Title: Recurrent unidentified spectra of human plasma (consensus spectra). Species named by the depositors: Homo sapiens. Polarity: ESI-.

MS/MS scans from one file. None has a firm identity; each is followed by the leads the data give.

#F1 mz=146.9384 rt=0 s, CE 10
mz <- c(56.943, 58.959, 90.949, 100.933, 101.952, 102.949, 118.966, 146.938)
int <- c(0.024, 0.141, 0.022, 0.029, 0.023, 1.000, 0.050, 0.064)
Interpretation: Reads as inorganic or metal-containing ion. Confidence 0.80.

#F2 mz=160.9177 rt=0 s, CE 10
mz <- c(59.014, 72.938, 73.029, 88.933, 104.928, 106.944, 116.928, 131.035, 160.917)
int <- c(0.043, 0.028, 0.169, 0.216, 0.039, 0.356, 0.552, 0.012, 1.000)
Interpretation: Reads as inorganic or metal-containing ion. Confidence 0.80.

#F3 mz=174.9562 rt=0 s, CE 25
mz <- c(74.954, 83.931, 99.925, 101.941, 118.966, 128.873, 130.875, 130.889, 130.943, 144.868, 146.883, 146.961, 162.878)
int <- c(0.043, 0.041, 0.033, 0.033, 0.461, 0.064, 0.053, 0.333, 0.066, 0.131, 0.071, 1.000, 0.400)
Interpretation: Reads as inorganic or metal-containing ion. Confidence 0.80.

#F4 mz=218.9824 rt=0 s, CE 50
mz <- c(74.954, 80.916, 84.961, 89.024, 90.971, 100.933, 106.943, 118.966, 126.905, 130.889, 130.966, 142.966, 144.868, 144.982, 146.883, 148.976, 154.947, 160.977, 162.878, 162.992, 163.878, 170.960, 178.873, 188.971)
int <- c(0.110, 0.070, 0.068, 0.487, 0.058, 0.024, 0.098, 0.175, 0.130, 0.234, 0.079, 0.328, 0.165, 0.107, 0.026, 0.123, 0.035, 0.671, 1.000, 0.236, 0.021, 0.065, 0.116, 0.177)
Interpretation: Reads as inorganic or metal-containing ion. Confidence 0.80.

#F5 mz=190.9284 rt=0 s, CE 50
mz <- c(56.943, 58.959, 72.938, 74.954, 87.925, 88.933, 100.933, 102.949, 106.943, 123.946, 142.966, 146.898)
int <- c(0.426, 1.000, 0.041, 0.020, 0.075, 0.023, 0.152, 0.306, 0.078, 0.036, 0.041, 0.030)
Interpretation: Reads as inorganic or metal-containing ion. Confidence 0.80.

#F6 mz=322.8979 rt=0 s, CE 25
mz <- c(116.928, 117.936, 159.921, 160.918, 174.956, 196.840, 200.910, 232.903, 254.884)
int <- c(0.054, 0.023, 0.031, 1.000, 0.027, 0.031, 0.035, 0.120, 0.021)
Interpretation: Reads as inorganic or metal-containing ion. Confidence 0.80.

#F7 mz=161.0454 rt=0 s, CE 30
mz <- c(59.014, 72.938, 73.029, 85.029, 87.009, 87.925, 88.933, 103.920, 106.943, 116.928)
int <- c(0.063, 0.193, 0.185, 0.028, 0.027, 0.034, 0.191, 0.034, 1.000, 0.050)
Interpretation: Ion C6H9O5-, likely [M-H]- of C6H10O5; structure open. Some main peaks are unassigned, so the spectrum may be mixed.

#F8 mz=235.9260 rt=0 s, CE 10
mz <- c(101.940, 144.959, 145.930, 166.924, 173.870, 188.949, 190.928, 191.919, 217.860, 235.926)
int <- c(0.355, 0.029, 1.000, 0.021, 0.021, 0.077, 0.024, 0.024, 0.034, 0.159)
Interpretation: Reads as inorganic or metal-containing ion. A better scan would help confirm this. Confidence 0.78.

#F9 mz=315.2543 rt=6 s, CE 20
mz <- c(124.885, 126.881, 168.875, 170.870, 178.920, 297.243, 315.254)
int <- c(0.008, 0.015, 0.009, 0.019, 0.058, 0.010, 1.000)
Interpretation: Ion C18H35O4-, likely [M-H]- of C18H36O4; structure open.

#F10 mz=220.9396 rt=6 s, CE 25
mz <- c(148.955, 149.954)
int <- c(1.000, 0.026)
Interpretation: Reads as inorganic or metal-containing ion. A better scan would help confirm this. Confidence 0.78.

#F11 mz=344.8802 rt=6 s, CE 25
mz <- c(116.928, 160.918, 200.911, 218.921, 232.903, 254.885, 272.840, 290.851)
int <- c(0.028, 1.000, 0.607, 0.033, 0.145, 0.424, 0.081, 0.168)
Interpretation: Reads as inorganic or metal-containing ion. Confidence 0.80.

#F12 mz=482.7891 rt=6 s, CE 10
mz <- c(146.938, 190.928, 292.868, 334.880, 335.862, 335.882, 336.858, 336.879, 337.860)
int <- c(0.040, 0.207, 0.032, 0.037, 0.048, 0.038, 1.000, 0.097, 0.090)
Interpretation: Reads as inorganic or metal-containing ion. Confidence 0.80.

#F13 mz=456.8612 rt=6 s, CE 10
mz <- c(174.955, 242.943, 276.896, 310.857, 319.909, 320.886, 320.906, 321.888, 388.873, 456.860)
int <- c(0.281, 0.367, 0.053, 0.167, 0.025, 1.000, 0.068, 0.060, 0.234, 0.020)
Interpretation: Reads as inorganic or metal-containing ion. Confidence 0.80.

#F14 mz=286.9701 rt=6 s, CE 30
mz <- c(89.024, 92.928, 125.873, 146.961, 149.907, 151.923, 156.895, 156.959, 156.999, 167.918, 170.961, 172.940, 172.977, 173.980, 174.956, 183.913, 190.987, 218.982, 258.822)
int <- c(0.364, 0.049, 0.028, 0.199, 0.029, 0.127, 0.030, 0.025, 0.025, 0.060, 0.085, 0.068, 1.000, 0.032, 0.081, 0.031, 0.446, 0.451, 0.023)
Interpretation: Reads as inorganic or metal-containing ion. Confidence 0.80.

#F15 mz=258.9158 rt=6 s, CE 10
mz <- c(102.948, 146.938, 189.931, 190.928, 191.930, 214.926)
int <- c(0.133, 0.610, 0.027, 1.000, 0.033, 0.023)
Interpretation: Reads as inorganic or metal-containing ion. Confidence 0.80.
